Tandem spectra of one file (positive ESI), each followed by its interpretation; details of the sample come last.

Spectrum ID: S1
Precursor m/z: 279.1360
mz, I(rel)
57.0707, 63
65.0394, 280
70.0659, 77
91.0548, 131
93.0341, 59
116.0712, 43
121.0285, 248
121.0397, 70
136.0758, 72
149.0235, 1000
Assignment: Low-mass fragments fit 136.0758 C8H10NO+, 121.0397 C6H5N2O+, 93.0341 C6H5O+, 91.0548 C7H7+. Candidate ion formulas, none certain: C12H24O5P+ 0.45. Retention time: 241 s.

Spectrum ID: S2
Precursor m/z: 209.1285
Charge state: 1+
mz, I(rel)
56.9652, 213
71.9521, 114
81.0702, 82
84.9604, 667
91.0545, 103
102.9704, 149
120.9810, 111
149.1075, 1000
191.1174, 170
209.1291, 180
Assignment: Composition C11H17N2O2+; not identified further. Retention time: 241 s.

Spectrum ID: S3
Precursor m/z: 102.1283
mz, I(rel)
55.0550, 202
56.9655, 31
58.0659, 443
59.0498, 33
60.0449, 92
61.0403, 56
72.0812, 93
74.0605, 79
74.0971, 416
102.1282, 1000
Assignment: Losses from the precursor: C2H4 to 74.0971. Low-mass fragments fit 72.0812 C4H10N+. Retention time: 241 s.

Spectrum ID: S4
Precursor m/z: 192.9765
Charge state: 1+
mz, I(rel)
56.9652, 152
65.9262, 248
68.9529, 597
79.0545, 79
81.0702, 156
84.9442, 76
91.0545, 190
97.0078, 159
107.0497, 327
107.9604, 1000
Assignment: No confident match or formula. Retention time: 241 s.

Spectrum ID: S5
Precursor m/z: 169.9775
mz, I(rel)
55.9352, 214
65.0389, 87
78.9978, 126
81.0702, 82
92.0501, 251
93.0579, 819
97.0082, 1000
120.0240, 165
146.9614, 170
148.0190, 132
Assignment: No confident match or formula. Retention time: 242 s.

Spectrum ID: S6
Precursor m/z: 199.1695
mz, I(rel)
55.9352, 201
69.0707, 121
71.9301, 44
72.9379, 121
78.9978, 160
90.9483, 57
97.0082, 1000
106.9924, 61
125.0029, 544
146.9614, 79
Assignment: Ion formula probably C12H23O2+. The call may need more than this one scan. Much of the strong signal is not assigned to this ion. Retention time: 243 s.

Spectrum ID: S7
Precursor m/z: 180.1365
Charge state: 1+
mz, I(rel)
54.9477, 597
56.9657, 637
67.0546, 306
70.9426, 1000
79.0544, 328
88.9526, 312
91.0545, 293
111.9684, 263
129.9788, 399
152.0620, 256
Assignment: Low-mass fragments fit 79.0544 C6H7+. Retention time: 243 s.

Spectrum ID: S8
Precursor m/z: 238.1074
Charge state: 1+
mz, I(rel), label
67.0544, 329, C5H7+
70.0654, 286, C4H8N+
79.0547, 486, C6H7+
91.0544, 739, C7H7+
103.0549, 595, C8H7+
105.0705, 507, C8H9+
118.0659, 506, C8H8N+
129.0700, 291, C10H9+
146.0967, 1000, C10H12N+ (loss of C2H4O4)
192.1023, 306, C11H14NO2+ (loss of CH2O2)
Assignment: Tentatively 1-carboxyethylphenylalanine, CC(NC(Cc1ccccc1)C(=O)O)C(=O)O or a related isomer (C12H15NO4, [M+H]+). Likely class: Carboxylic acids and derivatives. Confidence 0.61. Retention time: 244 s.
Ranked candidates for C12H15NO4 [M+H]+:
1-carboxyethylphenylalanine, CC(NC(Cc1ccccc1)C(=O)O)C(=O)O 26%
none of these 74%

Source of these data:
Instrument: Thermo-Fisher Q-Orbitrap MS/MS
Study design: Non-targeted UHPLC-Q-Exactive screening of pyrrolizidine alkaloids in Chinese medicinal plants. Runs are plant extracts.
Preparation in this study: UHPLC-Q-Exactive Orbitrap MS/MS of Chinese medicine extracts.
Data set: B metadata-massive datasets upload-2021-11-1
